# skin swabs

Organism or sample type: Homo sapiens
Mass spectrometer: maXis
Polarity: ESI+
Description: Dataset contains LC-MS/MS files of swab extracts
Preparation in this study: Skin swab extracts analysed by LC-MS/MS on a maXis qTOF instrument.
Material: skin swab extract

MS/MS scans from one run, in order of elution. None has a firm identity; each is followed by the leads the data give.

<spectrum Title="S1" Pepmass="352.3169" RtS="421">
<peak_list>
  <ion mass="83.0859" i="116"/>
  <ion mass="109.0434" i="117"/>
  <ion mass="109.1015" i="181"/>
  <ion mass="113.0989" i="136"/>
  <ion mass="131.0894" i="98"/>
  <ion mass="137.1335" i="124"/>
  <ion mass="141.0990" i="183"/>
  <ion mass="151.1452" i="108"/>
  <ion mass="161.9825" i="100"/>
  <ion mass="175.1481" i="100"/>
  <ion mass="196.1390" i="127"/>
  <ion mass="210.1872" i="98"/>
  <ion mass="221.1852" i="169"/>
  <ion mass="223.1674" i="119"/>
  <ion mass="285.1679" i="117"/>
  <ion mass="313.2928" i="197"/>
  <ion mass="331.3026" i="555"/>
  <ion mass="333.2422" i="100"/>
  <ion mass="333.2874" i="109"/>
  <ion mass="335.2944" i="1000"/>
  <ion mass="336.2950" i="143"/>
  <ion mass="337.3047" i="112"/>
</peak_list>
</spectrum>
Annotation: By mass alone: 137.1335 C10H17+, 83.0859 C6H11+.

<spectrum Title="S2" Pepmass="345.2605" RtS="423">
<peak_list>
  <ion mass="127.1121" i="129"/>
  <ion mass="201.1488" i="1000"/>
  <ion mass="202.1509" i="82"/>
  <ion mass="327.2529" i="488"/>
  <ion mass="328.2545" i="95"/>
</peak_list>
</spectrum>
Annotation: Best ion formula, uncertain: C19H37O5+.
Fragment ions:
  m/z 327.2529 C19H35O4+ (H2O lost)
  m/z 201.1488 C11H21O3+
  m/z 127.1121 C8H15O+

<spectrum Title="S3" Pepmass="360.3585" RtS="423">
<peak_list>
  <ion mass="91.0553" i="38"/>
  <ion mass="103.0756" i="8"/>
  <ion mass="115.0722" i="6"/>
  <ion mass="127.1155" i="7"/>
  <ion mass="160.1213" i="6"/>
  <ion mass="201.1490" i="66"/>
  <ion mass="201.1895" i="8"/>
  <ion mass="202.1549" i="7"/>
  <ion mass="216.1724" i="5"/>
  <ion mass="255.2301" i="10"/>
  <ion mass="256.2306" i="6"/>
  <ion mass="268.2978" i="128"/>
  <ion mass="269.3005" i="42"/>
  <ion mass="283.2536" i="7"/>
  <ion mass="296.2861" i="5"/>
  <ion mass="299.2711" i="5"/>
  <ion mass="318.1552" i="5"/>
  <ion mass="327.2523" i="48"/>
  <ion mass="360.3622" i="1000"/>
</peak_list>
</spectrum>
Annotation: [M]+ of C25H46N; a weak lead is Cetalkonium, CCCCCCCCCCCCCCCC[N+](C)(C)Cc1ccccc1 or something close to it.
Structure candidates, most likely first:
  Cetalkonium, CCCCCCCCCCCCCCCC[N+](C)(C)Cc1ccccc1 as [M]+, p=0.47
  N-benzyl-N-methylheptadecan-1-amine, CCCCCCCCCCCCCCCCCN(C)Cc1ccccc1 as [M+H]+, p=0.03
  not listed, p=0.50
Fragment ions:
  m/z 360.3622 C25H46N+ (precursor)
  m/z 268.2978 C18H38N+ (C7H8 lost)
  m/z 91.0553 C7H7+

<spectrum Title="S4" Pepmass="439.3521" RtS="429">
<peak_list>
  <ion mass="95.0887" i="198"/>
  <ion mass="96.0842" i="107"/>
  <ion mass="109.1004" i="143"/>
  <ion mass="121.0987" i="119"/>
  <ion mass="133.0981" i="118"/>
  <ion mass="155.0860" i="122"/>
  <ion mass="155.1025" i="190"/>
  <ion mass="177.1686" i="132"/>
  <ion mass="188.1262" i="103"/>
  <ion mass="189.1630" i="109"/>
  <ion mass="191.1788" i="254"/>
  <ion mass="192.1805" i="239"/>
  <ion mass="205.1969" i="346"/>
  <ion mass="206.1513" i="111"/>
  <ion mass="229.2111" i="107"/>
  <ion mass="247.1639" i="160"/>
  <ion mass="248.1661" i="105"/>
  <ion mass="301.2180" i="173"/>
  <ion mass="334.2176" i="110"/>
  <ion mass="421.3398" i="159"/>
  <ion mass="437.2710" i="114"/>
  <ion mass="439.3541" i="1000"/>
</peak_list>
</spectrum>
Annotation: Ion formula C30H47O2+; adduct and structure open. This scan alone may not settle the call.

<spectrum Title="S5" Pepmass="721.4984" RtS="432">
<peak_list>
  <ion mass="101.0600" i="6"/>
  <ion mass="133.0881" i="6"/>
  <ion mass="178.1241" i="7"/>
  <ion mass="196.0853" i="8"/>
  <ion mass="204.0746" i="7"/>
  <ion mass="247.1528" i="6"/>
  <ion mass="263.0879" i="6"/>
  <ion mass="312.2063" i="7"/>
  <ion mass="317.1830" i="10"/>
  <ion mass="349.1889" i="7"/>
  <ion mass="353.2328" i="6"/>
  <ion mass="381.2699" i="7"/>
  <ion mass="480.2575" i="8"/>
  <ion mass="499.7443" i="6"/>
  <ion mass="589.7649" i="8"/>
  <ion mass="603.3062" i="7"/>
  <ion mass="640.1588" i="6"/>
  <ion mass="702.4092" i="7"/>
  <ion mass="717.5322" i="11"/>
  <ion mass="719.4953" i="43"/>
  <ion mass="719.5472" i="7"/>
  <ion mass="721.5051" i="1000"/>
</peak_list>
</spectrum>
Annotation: Best ion formula, uncertain: C36H74NaO12+. Another ion of the same compound would help confirm this.

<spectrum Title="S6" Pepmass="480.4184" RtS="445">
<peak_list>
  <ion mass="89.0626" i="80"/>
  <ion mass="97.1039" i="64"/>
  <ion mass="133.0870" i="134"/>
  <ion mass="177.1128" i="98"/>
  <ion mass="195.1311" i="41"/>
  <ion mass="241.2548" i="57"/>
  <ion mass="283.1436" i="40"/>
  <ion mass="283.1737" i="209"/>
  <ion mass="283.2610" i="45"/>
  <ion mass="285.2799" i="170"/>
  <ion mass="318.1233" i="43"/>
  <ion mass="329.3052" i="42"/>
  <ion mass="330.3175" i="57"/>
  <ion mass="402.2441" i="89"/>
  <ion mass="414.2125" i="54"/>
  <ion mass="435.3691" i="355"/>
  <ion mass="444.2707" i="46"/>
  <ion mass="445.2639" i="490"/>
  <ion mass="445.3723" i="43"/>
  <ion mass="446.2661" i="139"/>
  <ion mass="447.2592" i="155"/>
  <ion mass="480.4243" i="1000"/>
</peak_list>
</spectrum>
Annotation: No annotation.

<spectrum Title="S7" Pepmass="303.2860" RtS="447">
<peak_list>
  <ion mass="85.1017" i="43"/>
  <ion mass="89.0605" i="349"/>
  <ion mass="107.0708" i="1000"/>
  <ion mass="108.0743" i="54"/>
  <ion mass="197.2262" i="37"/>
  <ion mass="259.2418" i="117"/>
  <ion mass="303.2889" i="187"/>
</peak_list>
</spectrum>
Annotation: [M+H]+ of C18H38O3; a weak lead is 2-(2-tetradecoxyethoxy)ethanol, CCCCCCCCCCCCCCOCCOCCO or something close to it.
Structure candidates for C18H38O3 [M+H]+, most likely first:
  2-(2-tetradecoxyethoxy)ethanol, CCCCCCCCCCCCCCOCCOCCO, p=0.52
  not listed, p=0.48
Fragment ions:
  m/z 303.2889 C18H39O3+ (precursor)
  m/z 107.0708 C4H11O3+
  m/z 85.1017 C6H13+

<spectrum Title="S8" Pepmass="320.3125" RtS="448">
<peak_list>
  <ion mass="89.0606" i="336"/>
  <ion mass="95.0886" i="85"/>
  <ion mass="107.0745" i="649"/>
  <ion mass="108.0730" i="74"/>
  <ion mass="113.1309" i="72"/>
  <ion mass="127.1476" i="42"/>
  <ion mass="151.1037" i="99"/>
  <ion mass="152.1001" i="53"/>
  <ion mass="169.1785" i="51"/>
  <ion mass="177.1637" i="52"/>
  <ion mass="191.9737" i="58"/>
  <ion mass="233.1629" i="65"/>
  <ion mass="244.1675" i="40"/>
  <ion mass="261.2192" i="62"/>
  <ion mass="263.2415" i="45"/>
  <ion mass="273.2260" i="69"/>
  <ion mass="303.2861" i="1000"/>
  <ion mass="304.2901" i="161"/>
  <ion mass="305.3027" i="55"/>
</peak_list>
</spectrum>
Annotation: Losses from the precursor: NH3 to 303.2861. By mass alone: 113.1309 C8H17+, 89.0606 C4H9O2+. Commonly read as 89.0606 (polyethylene glycol unit), though other structures fit.

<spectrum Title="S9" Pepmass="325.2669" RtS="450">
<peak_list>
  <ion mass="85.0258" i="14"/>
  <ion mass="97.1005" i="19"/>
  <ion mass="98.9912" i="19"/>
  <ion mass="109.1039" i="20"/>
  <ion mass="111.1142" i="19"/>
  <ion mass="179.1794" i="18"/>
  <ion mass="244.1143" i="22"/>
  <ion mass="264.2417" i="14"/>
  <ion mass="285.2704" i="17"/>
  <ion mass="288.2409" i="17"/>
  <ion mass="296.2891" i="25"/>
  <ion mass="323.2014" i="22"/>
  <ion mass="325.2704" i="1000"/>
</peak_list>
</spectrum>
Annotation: Best ion formula, uncertain: C18H38NaO3+. Another ion of the same compound would help confirm this.

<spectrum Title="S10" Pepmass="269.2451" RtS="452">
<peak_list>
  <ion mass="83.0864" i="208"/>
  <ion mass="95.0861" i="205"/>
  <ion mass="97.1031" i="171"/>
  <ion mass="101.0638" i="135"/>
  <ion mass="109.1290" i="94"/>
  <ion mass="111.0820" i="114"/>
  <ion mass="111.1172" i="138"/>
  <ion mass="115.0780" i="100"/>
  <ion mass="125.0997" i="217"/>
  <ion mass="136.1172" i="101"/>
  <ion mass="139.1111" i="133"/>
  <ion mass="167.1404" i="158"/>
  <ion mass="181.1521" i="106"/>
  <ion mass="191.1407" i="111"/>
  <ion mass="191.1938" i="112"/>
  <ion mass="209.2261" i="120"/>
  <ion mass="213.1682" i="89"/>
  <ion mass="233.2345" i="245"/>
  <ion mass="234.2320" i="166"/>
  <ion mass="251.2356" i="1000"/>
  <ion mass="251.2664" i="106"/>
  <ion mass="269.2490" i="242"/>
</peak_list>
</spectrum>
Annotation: A weak lead: FA 17:1, C17H32O2, [M+H]+.
Fragment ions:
  m/z 269.2490 C17H33O2+ (precursor)
  m/z 251.2356 C17H31O+ (H2O lost)
  m/z 209.2261 C15H29+ (C2H4O2 lost)
  m/z 139.1111 C9H15O+
  m/z 111.1172 C8H15+
  m/z 111.0820 C7H11O+
  m/z 95.0861 C7H11+
  m/z 83.0864 C6H11+

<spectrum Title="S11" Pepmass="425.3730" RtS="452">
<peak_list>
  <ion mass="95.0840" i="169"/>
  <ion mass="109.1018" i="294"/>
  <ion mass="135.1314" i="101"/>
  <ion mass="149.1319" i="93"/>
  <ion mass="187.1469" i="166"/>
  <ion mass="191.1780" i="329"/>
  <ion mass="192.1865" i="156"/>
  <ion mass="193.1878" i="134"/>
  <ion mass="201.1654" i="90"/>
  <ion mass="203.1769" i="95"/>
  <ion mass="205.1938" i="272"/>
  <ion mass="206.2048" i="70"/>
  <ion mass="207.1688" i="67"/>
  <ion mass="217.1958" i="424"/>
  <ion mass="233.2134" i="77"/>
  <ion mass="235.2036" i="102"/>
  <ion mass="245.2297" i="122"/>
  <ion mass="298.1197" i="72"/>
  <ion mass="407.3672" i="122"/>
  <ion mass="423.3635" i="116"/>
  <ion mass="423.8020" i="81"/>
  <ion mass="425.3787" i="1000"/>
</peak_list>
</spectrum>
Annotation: Best ion formula, uncertain: C30H49O+. This scan alone may not settle the call.
Structure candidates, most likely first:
  Protopanaxadiol, CC(C)=CCCC(C)(O)C1CCC2(C)C1C(O)CC1C3(C)CCC(O)C(C)(C)C3CCC12C as [M+H-2H2O]+, p=0.05
  Uvaol, CC1CCC2(CO)CCC3(C)C(=CCC4C5(C)CCC(O)C(C)(C)C5CCC43C)C2C1C as [M+H-H2O]+, p=0.03
  Faradiol, CC1=CCC2(C)C(O)CC3(C)C(CCC4C5(C)CCC(O)C(C)(C)C5CCC43C)C2C1C as [M+H-H2O]+, p=0.03
  not listed, p=0.89
Fragment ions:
  m/z 425.3787 C30H49O+ (precursor)
  m/z 407.3672 C30H47+ (H2O lost)
  m/z 235.2036 C16H27O+
  m/z 217.1958 C16H25+
  m/z 205.1938 C15H25+
  m/z 203.1769 C15H23+
  m/z 201.1654 C15H21+
  m/z 191.1780 C14H23+
  m/z 187.1469 C14H19+
  m/z 149.1319 C11H17+
  m/z 109.1018 C8H13+
  m/z 95.0840 C7H11+

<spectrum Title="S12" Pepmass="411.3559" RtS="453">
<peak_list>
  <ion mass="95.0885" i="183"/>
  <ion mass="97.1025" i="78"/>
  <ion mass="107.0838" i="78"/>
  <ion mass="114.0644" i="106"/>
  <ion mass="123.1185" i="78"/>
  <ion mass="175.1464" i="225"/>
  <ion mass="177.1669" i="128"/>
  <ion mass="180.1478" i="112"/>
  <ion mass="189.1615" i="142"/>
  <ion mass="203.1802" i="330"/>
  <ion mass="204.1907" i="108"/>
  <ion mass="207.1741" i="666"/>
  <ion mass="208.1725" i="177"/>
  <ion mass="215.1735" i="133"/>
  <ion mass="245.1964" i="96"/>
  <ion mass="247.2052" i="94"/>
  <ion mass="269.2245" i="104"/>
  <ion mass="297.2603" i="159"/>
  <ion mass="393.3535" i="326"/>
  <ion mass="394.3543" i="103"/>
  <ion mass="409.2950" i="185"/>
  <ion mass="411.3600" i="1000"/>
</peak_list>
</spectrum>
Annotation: Best ion formula, uncertain: C29H45O+. What was isolated is the M+2 isotope of that ion.

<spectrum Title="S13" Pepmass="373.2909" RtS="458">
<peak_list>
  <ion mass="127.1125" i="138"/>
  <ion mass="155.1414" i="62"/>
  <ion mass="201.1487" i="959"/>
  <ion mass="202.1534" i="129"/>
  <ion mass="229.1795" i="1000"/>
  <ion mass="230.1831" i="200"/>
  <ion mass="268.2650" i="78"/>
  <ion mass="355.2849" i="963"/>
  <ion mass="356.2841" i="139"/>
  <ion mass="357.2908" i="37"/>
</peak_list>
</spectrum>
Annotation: Best ion formula, uncertain: C21H41O5+.
Fragment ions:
  m/z 355.2849 C21H39O4+ (H2O lost)
  m/z 229.1795 C13H25O3+
  m/z 201.1487 C11H21O3+
  m/z 155.1414 C10H19O+
  m/z 127.1125 C8H15O+

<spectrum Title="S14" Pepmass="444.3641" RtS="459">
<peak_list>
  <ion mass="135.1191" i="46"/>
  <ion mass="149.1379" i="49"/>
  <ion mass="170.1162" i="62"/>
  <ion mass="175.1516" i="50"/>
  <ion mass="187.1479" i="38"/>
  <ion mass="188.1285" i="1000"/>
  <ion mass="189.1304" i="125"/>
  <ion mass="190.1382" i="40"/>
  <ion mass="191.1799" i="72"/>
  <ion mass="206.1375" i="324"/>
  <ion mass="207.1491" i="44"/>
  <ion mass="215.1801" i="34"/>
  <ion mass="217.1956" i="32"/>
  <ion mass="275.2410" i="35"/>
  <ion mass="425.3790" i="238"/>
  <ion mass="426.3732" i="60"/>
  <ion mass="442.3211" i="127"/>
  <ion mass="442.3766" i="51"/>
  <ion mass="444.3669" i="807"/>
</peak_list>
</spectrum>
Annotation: Best ion formula, uncertain: C25H50NO5+. This scan alone may not settle the call.
Fragment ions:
  m/z 444.3669 C25H50NO5+ (precursor)
  m/z 206.1375 C9H20NO4+
  m/z 191.1799 C14H23+
  m/z 188.1285 C9H18NO3+
  m/z 170.1162 C9H16NO2+

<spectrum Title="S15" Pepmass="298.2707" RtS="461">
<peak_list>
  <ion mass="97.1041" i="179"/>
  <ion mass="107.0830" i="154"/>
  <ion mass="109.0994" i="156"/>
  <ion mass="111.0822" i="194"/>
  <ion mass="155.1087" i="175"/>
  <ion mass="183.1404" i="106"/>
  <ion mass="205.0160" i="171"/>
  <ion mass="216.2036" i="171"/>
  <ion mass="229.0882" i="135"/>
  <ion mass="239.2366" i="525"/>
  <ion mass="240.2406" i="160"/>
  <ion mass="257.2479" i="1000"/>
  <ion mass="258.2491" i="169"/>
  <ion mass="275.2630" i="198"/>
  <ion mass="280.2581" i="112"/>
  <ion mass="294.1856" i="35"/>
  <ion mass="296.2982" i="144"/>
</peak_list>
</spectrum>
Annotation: Best ion formula, uncertain: C18H36NO2+. This scan alone may not settle the call.
Fragment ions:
  m/z 257.2479 C16H33O2+ (C2H3N lost)
  m/z 239.2366 C16H31O+ (C2H5NO lost)
  m/z 111.0822 C7H11O+
  m/z 109.0994 C8H13+

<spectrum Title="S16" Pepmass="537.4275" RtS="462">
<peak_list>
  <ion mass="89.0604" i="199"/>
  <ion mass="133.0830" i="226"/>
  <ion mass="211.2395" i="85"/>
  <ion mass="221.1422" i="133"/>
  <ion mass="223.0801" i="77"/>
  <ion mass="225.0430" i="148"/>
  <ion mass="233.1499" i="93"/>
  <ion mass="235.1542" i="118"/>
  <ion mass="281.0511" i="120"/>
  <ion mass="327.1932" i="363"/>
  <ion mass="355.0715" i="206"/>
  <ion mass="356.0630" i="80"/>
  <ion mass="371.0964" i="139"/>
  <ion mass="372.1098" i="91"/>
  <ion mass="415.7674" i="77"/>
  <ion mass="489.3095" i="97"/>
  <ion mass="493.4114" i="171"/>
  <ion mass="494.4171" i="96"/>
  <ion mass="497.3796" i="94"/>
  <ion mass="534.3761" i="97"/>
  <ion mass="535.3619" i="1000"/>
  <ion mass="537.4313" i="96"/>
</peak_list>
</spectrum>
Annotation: By mass alone: 89.0604 C4H9O2+. Commonly read as 89.0604 (polyethylene glycol unit), though other structures fit.

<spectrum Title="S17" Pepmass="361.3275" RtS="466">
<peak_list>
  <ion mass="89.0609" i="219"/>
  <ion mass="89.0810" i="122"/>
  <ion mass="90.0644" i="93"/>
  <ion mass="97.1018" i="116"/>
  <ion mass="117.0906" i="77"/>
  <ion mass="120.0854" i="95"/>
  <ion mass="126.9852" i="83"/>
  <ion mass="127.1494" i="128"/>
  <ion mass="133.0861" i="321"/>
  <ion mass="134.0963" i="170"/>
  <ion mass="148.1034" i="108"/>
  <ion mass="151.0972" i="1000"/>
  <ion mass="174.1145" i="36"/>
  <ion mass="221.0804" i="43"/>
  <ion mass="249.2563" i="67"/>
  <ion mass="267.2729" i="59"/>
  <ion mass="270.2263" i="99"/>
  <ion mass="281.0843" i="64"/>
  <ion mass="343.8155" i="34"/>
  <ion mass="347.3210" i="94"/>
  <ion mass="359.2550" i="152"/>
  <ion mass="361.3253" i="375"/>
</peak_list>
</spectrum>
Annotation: [M+H]+ of C21H44O4; a weak lead is 2-[2-(2-pentadecoxyethoxy)ethoxy]ethanol, CCCCCCCCCCCCCCCOCCOCCOCCO or something close to it.
Structure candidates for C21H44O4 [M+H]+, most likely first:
  2-[2-(2-pentadecoxyethoxy)ethoxy]ethanol, CCCCCCCCCCCCCCCOCCOCCOCCO, p=0.56
  not listed, p=0.44
Fragment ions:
  m/z 249.2563 C18H33+
  m/z 151.0972 C6H15O4+
  m/z 127.1494 C9H19+
  m/z 117.0906 C6H13O2+
  m/z 97.1018 C7H13+

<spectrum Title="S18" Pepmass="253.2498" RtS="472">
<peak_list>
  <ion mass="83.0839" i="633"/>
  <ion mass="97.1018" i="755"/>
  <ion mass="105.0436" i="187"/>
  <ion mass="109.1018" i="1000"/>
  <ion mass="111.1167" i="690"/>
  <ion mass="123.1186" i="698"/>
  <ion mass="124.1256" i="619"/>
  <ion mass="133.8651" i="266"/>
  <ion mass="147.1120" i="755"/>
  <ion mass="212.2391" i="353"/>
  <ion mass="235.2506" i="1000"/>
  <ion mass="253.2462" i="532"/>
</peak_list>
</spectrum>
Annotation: By mass alone: 111.1167 C8H15+, 83.0839 C6H11+.

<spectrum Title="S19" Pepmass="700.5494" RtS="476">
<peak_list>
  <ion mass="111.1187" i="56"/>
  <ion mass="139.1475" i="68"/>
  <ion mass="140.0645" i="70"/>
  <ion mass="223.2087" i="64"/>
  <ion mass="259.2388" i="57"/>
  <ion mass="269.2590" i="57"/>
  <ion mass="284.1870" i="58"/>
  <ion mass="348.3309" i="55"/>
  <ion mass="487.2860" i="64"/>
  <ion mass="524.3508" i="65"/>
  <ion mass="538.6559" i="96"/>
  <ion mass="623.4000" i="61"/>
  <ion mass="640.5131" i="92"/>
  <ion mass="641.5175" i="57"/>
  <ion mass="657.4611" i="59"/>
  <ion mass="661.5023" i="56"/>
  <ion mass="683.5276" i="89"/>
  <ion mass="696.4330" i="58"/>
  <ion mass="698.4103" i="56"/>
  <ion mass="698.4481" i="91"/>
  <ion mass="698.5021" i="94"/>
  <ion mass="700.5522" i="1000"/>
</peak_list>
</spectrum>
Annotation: Best ion formula, uncertain: C36H78NO11+. This scan alone may not settle the call.

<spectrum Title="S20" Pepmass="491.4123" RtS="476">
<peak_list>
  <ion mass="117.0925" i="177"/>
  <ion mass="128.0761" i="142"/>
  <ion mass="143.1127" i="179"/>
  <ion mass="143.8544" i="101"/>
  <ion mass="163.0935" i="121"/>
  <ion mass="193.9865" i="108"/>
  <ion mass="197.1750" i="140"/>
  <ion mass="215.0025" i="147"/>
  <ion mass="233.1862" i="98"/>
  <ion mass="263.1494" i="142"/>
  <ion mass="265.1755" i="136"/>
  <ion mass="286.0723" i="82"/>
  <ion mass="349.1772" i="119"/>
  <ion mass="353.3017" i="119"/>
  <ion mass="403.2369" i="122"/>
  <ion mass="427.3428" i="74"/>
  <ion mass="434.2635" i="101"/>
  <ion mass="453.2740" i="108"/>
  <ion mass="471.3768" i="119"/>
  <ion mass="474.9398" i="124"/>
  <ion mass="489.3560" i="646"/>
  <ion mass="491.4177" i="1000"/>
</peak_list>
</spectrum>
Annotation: Best ion formula, uncertain: C28H56N2NaO3+. Another ion of the same compound would help confirm this.

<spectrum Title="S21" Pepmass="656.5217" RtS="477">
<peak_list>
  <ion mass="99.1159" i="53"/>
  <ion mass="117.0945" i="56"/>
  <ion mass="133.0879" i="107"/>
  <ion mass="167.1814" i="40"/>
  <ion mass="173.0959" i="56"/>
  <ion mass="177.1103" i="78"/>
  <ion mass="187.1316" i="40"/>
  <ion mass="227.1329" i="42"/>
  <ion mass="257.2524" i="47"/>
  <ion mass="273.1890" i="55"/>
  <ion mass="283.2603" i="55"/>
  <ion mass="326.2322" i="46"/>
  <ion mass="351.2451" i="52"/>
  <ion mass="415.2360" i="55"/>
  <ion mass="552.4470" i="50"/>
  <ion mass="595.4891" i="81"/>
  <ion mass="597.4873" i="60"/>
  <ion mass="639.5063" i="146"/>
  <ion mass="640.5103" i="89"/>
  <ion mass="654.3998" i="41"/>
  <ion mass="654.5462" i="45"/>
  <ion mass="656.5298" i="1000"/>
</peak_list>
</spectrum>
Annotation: Best ion formula, uncertain: C34H74NO10+. This scan alone may not settle the call.

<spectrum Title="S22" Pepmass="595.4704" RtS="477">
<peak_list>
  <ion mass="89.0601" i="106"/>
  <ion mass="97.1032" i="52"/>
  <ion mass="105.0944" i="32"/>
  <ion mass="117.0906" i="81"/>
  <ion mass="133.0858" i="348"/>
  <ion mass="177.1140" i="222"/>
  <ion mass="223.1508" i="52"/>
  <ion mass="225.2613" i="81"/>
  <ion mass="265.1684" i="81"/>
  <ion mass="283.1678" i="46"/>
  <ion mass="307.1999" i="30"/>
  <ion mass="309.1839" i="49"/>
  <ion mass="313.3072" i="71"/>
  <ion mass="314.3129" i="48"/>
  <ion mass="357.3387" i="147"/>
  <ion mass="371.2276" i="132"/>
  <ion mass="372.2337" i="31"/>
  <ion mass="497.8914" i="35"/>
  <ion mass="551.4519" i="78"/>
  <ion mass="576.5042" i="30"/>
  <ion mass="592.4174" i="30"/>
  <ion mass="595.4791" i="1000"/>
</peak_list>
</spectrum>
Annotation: By mass alone: 89.0601 C4H9O2+. Commonly read as 89.0601 (polyethylene glycol unit), though other structures fit.
